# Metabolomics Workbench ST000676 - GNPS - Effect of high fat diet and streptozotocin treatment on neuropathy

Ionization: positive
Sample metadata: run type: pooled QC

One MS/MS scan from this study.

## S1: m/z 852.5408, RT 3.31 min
50-100%: [852.5418 [C44H80NNaO11P+ precursor]]
0-15%: [184.0746 [C12H10NO+] / 507.2509 [C25H41NaO7P+] / 574.4361 / 669.4495 / 669.4802 / 792.4655 / 792.5101 [C42H76NNaO9P+ loss of C2H4O2] / 793.4163 / 793.4663 [C41H71NaO11P+ loss of C3H9N] / 794.4914 / 834.5235 [C44H78NNaO10P+ loss of H2O]]
Annotation: Best ion formula, uncertain: C44H80NNaO11P+. A better scan would help confirm this. (p = 0.87).
Chance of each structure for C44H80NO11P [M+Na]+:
p-isopge2-pc, CCCCCCCCCCCCCCCC(=O)OCC(COP(=O)([O-])OCC[N+](C)(C)C)OC(=O)CCCC=CCC1C(=O)CC(O)C1C=CC(O)CCCCC (0.07)
CCCCCC=CCC(O)C(O)CCCCCCCC(=O)OCC(COP(=O)([O-])OCC[N+](C)(C)C)OC(=O)CCCCCCCCc1oc(CCC)c(C)c1C (0.04)
CCCCCC=CCC(O)C(O)CCCCCCCC(=O)OC(COC(=O)CCCCCCCCc1oc(CCC)c(C)c1C)COP(=O)([O-])OCC[N+](C)(C)C (0.04)
CCCCCCCCCCCCCCCC(=O)OCC(COP(=O)([O-])OCC[N+](C)(C)C)OC(=O)CCCC=CCC(C(C)=O)C(C=O)C=CC(O)CCCCC (0.03)
other (0.82)
